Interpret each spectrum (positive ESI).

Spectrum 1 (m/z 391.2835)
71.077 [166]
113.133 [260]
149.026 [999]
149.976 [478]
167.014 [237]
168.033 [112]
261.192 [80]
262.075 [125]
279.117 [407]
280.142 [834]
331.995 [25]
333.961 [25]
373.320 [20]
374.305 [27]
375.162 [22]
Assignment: Ion formula probably C24H39O4+. Some main peaks are unassigned, so the spectrum may be mixed. Observed at 2006 s.

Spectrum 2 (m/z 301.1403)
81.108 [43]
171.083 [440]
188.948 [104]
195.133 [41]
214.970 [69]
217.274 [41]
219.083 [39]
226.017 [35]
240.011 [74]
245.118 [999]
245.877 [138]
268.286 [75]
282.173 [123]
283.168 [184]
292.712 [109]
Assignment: Ion formula probably C16H22NaO4+. This scan alone may not settle the call. Observed at 1953 s.

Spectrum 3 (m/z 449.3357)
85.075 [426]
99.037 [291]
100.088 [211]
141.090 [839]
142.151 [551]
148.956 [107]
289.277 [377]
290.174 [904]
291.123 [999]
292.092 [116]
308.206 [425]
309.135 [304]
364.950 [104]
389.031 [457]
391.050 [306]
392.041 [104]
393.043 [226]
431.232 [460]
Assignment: Ion formula probably C26H45N2O4+. This scan alone may not settle the call. Some main peaks are unassigned, so the spectrum may be mixed. Observed at 2009 s.

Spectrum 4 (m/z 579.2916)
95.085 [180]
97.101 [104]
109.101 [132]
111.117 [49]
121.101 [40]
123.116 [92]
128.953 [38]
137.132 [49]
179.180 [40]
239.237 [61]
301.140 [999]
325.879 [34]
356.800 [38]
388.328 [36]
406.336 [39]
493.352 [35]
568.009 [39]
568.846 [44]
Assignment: Ion formula probably C32H44NaO8+. Observed at 2042 s.
Assigned peaks: m/z 95.085 C7H11+; m/z 97.101 C7H13+; m/z 109.101 C8H13+; m/z 111.117 C8H15+; m/z 123.116 C9H15+; m/z 137.132 C10H17+; m/z 179.180 C13H23+; m/z 239.237 C16H31O+; m/z 301.140 C16H22NaO4+

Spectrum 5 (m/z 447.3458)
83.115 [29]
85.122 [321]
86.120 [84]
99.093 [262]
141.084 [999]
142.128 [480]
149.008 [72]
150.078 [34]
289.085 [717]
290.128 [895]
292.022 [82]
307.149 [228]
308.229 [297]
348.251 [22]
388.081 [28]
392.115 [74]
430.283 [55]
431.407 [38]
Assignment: Ion formula probably C28H47O4+. This scan alone may not settle the call. Some main peaks are unassigned, so the spectrum may be mixed. Observed at 1988 s.

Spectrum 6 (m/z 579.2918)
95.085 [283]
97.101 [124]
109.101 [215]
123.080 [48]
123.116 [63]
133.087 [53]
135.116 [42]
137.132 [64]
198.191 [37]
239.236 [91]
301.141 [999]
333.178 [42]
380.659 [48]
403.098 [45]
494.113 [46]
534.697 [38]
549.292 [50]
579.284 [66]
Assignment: Ion formula probably C32H44NaO8+. Observed at 2006 s.
Assigned peaks: m/z 95.085 C7H11+; m/z 97.101 C7H13+; m/z 109.101 C8H13+; m/z 123.080 C8H11O+; m/z 123.116 C9H15+; m/z 135.116 C10H15+; m/z 137.132 C10H17+; m/z 239.236 C16H31O+; m/z 301.141 C16H22NaO4+

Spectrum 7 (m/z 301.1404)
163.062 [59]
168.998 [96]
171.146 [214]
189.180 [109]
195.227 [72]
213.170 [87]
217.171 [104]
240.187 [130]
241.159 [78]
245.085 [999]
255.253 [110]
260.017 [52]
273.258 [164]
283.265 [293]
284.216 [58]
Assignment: C16H22NaO4+; most likely C16H22O4 as [M+Na]+. No structure assigned. Observed at 2026 s.

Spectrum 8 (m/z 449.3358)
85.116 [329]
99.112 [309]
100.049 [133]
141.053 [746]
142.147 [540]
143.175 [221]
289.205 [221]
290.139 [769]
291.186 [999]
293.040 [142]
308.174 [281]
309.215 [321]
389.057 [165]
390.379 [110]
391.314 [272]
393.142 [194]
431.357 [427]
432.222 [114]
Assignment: Ion formula probably C26H45N2O4+. This scan alone may not settle the call. Some main peaks are unassigned, so the spectrum may be mixed. Observed at 1973 s.

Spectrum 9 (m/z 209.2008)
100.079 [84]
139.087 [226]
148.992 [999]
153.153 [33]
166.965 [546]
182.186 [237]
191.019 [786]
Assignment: Likely siloxane background ion. This scan alone may not settle the call. Observed at 1975 s.

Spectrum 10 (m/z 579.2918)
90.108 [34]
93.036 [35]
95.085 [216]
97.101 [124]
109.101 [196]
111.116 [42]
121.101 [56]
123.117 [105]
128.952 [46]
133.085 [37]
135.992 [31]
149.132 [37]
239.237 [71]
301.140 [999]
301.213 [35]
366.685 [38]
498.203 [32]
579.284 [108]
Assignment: Ion formula probably C32H44NaO8+. Observed at 1970 s.
Assigned peaks: m/z 95.085 C7H11+; m/z 97.101 C7H13+; m/z 109.101 C8H13+; m/z 111.116 C8H15+; m/z 121.101 C9H13+; m/z 123.117 C9H15+; m/z 239.237 C16H31O+; m/z 301.140 C16H22NaO4+

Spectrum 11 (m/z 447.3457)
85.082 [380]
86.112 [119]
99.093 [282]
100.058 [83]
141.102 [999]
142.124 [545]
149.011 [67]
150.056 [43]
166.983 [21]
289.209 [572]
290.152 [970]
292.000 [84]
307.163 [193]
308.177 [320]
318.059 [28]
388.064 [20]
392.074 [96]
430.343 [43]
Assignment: Ion formula probably C28H47O4+. This scan alone may not settle the call. Some main peaks are unassigned, so the spectrum may be mixed. Observed at 2012 s.

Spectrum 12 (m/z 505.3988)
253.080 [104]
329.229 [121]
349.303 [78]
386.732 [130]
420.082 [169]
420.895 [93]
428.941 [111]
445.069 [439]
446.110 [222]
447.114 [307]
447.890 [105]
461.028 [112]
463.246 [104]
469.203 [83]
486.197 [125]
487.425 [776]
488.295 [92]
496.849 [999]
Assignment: Ion formula probably C30H53N2O4+. This scan alone may not settle the call. Some main peaks are unassigned, so the spectrum may be mixed. Observed at 1986 s.

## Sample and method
Organism: Homo sapiens
Method: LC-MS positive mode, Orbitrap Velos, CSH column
Material: plasma
Extract: modified Folch chloroform/methanol
Data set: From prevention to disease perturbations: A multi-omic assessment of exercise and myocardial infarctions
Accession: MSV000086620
